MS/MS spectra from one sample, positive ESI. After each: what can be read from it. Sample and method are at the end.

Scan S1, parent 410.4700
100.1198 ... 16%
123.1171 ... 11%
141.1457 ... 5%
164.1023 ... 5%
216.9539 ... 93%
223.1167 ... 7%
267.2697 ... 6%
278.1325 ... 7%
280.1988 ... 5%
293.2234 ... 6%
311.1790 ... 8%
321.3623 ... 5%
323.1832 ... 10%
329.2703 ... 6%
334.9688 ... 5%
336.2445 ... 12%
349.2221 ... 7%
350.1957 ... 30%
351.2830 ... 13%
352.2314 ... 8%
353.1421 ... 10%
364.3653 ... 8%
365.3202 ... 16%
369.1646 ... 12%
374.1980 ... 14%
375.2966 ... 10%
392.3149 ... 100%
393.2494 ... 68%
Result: Tentative composition C28H60N+. Retention time: 84.9 min.

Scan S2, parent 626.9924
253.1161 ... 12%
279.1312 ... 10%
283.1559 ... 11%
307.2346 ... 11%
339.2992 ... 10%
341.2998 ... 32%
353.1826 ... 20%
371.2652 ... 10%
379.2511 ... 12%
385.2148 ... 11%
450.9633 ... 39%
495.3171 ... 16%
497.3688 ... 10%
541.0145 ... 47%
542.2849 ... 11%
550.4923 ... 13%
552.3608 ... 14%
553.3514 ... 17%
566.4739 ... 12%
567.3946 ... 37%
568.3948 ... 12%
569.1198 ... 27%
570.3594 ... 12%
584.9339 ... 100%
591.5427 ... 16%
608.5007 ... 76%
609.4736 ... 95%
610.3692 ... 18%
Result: Likely inorganic or metal-containing ion. This scan alone may not settle the call. Confidence 0.78. Retention time: 84.9 min.

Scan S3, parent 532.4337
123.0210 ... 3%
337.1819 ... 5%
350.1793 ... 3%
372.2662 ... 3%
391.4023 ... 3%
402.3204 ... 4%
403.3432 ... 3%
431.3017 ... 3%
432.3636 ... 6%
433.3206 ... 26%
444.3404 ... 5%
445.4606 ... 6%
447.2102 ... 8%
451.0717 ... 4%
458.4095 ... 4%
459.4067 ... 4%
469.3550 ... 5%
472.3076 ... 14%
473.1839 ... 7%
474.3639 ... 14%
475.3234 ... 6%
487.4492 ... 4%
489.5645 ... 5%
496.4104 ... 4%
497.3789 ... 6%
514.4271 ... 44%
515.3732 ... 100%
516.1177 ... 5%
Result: Tentative composition C33H58NO4+. Retention time: 84.9 min.

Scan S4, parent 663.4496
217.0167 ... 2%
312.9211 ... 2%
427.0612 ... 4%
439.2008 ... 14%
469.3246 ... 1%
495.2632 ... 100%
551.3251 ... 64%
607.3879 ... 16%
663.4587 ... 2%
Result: [M+H]+ of C42H63O4P, probably Tris(2,4-di-tert-butylphenyl)phosphate, CC(C)(C)c1ccc(OP(=O)(Oc2ccc(C(C)(C)C)cc2C(C)(C)C)Oc2ccc(C(C)(C)C)cc2C(C)(C)C)c(C(C)(C)C)c1. Class: Organic phosphoric acids and derivatives. Confidence 0.80. Retention time: 85.0 min.
Chance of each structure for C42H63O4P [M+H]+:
- Tris(2,4-di-tert-butylphenyl)phosphate, CC(C)(C)c1ccc(OP(=O)(Oc2ccc(C(C)(C)C)cc2C(C)(C)C)Oc2ccc(C(C)(C)C)cc2C(C)(C)C)c(C(C)(C)C)c1 0.80
- tris(3,5-ditert-butylphenyl) phosphate, CC(C)(C)c1cc(OP(=O)(Oc2cc(C(C)(C)C)cc(C(C)(C)C)c2)Oc2cc(C(C)(C)C)cc(C(C)(C)C)c2)cc(C(C)(C)C)c1 0.04
- other 0.16
Peaks:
- m/z 439.2008 C26H32O4P+
- m/z 495.2632 C30H40O4P+ (loss of C12H24)
- m/z 551.3251 C34H48O4P+ (loss of C8H16)
- m/z 607.3879 C38H56O4P+ (loss of C4H8)
- m/z 663.4587 C42H64O4P+ (precursor)

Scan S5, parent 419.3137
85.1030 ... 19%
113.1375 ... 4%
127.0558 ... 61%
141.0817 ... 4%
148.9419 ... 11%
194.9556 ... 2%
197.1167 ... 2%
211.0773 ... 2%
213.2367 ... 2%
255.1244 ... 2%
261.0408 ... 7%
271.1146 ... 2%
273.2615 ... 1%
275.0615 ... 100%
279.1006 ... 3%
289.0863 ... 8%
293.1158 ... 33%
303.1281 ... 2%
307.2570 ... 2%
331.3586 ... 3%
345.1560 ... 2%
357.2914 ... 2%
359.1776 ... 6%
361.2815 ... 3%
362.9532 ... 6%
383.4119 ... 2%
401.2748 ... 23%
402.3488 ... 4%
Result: Tentative composition C26H43O4+. This scan alone may not settle the call. Some main peaks are unassigned, so the spectrum may be mixed. Retention time: 85.0 min.

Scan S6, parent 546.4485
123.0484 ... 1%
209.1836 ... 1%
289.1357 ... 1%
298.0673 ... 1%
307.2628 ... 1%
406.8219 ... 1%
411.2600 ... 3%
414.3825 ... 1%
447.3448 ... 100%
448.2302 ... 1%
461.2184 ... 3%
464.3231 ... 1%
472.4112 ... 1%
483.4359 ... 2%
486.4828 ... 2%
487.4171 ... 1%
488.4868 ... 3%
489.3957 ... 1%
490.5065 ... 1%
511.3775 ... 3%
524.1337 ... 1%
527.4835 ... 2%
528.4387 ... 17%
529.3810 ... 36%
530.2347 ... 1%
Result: Tentative composition C34H60NO4+. Confidence 0.80. Retention time: 85.3 min.
Peaks:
- m/z 447.3448 C28H47O4+ (loss of C6H13N)
- m/z 528.4387 C34H58NO3+ (loss of H2O)

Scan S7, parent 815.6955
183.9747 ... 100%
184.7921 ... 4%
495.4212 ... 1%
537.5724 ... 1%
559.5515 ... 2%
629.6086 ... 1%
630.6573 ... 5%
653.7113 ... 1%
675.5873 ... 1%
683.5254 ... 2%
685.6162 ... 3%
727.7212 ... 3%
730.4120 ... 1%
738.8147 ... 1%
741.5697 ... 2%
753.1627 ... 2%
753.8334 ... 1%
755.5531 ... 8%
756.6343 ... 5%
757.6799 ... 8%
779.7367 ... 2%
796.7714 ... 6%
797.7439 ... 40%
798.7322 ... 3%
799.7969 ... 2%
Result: Composition C47H96N2O6P+; not identified further. This scan alone may not settle the call. Retention time: 85.3 min.

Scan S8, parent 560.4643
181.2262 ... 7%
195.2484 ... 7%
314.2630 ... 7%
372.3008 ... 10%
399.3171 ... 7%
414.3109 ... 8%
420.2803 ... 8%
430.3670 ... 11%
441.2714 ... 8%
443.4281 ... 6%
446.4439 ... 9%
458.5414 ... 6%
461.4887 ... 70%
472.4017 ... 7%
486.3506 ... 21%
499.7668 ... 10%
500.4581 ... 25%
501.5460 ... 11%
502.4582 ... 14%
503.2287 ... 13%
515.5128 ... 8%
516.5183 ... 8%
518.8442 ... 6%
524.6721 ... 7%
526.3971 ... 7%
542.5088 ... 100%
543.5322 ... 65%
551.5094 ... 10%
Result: Tentative composition C35H62NO4+. This scan alone may not settle the call. Some main peaks are unassigned, so the spectrum may be mixed. Retention time: 85.3 min.

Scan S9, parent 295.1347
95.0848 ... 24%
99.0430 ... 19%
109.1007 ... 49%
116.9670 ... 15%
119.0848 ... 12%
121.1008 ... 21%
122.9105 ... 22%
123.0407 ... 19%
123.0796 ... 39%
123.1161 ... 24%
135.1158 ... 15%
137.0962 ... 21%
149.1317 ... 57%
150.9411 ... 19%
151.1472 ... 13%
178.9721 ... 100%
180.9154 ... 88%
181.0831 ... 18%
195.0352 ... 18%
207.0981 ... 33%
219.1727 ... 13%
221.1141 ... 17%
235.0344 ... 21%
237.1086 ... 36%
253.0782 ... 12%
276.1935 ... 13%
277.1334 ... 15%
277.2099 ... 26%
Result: Likely siloxane background ion. This scan alone may not settle the call. Confidence 0.93. Retention time: 85.4 min.

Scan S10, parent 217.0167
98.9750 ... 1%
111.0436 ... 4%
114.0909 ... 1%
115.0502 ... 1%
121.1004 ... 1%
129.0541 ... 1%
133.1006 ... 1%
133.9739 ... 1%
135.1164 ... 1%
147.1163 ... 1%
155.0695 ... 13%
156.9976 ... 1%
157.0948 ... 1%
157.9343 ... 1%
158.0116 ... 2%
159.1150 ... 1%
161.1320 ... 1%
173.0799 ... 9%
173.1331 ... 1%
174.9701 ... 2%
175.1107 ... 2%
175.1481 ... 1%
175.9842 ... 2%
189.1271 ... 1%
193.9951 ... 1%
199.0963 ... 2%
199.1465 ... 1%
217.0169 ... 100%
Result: Mass differences fit C3H6 to 174.9701. No formula scored well. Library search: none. Retention time: 85.4 min.

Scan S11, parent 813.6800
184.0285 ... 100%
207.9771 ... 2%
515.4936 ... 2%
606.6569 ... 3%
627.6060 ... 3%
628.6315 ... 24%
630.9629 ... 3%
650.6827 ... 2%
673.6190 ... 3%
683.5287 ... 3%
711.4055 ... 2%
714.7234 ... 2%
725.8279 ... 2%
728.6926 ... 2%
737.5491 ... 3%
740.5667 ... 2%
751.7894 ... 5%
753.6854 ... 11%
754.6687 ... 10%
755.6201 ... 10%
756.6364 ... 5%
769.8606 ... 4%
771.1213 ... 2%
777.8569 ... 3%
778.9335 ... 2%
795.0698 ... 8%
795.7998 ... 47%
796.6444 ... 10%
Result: Tentative composition C47H94N2O6P+. This scan alone may not settle the call. Retention time: 85.5 min.

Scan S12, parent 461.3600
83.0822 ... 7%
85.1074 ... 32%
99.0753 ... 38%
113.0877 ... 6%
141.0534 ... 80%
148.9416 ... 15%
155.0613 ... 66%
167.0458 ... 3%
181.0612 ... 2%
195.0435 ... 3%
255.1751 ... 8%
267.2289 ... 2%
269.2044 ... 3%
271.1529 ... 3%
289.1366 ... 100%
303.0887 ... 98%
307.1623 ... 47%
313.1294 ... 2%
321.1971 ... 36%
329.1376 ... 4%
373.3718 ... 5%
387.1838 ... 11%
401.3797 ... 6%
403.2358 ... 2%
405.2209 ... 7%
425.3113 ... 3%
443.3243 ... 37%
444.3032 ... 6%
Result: Composition C29H49O4+; not identified further. This scan alone may not settle the call. Some main peaks are unassigned, so the spectrum may be mixed. Retention time: 85.5 min.

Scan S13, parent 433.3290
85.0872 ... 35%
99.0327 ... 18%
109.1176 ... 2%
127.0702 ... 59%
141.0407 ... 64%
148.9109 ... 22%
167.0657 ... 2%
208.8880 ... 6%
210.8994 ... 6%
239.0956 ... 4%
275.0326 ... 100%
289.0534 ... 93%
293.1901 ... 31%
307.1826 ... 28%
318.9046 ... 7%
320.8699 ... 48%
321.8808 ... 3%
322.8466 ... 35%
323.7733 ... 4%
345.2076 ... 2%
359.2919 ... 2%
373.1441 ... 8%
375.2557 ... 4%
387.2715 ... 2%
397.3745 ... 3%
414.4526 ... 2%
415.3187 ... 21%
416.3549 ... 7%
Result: Tentative composition C27H45O4+. Some main peaks are unassigned, so the spectrum may be mixed. Retention time: 85.5 min.

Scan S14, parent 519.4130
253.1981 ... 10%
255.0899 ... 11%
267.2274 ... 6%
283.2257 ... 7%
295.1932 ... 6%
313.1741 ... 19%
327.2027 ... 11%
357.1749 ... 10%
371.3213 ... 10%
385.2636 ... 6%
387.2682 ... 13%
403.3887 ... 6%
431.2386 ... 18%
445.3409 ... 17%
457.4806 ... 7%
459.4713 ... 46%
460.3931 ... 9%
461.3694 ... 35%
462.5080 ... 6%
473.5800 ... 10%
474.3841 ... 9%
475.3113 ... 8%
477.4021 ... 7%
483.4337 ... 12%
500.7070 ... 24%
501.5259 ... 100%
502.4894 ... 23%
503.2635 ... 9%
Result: Tentative composition C31H55N2O4+. This scan alone may not settle the call. Some main peaks are unassigned, so the spectrum may be mixed. Retention time: 85.8 min.

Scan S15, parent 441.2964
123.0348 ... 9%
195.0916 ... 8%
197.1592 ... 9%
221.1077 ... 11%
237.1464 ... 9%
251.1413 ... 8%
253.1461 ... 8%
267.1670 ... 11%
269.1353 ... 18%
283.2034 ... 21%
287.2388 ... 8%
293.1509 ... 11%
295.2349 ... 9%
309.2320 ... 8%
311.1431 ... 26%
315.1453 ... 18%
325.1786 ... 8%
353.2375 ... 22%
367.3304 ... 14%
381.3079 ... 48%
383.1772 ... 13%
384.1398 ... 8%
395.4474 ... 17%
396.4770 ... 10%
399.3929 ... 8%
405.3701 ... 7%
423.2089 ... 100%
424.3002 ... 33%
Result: Tentative composition C26H42NaO4+. This ion alone may not settle the call. Some main peaks are unassigned, so the spectrum may be mixed. Retention time: 85.9 min.

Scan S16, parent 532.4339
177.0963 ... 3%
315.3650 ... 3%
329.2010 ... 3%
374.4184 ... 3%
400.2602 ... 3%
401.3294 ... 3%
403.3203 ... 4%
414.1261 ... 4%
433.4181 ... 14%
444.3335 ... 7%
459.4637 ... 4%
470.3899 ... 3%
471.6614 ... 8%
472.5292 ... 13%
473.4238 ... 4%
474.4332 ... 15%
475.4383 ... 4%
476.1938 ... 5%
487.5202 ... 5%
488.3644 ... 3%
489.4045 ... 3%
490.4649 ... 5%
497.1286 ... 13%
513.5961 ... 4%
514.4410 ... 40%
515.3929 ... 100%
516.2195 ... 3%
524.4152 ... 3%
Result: Tentative composition C33H58NO4+. This scan alone may not settle the call. Retention time: 85.9 min.

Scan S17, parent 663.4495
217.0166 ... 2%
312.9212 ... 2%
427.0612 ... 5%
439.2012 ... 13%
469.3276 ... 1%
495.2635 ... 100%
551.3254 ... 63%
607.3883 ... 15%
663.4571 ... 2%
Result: [M+H]+ of C42H63O4P, probably Tris(2,4-di-tert-butylphenyl)phosphate, CC(C)(C)c1ccc(OP(=O)(Oc2ccc(C(C)(C)C)cc2C(C)(C)C)Oc2ccc(C(C)(C)C)cc2C(C)(C)C)c(C(C)(C)C)c1. Class: Organic phosphoric acids and derivatives. Confidence 0.80. Retention time: 86.0 min.
Chance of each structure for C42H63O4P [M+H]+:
- Tris(2,4-di-tert-butylphenyl)phosphate, CC(C)(C)c1ccc(OP(=O)(Oc2ccc(C(C)(C)C)cc2C(C)(C)C)Oc2ccc(C(C)(C)C)cc2C(C)(C)C)c(C(C)(C)C)c1 0.80
- tris(3,5-ditert-butylphenyl) phosphate, CC(C)(C)c1cc(OP(=O)(Oc2cc(C(C)(C)C)cc(C(C)(C)C)c2)Oc2cc(C(C)(C)C)cc(C(C)(C)C)c2)cc(C(C)(C)C)c1 0.04
- other 0.16
Peaks:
- m/z 439.2012 C26H32O4P+
- m/z 495.2635 C30H40O4P+ (loss of C12H24)
- m/z 551.3254 C34H48O4P+ (loss of C8H16)
- m/z 607.3883 C38H56O4P+ (loss of C4H8)
- m/z 663.4571 C42H64O4P+ (precursor)

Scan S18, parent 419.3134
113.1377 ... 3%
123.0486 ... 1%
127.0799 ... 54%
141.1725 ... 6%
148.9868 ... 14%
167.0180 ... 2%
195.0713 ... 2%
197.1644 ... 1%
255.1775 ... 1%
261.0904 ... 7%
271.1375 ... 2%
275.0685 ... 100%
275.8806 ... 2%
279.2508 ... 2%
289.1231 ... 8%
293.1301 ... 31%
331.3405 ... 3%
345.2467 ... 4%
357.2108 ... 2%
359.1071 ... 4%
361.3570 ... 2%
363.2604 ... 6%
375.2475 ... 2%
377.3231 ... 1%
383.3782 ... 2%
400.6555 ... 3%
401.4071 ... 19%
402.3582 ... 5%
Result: Tentative composition C26H43O4+. This scan alone may not settle the call. Some main peaks are unassigned, so the spectrum may be mixed. Retention time: 86.1 min.

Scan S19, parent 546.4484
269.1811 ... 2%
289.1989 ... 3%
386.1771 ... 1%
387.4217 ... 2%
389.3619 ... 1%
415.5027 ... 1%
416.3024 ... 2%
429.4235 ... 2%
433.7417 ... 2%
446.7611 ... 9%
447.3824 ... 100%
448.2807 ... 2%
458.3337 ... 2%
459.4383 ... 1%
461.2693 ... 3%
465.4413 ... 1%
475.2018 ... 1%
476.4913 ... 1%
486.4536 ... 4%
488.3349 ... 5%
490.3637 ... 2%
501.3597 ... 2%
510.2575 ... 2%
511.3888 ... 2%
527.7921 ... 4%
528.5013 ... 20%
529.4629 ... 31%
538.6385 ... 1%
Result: Tentative composition C34H60NO4+. This scan alone may not settle the call. Confidence 0.71. Retention time: 86.3 min.
Peaks:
- m/z 447.3824 C29H51O3+ (loss of C5H9NO)

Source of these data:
Organism: Mus musculus
MS platform: LTQ Orbitrap Velos
Run details: time: 1 days; material: lung; method: lipidomics LC-MS/MS positive mode, LTQ Orbitrap Velos
Dataset: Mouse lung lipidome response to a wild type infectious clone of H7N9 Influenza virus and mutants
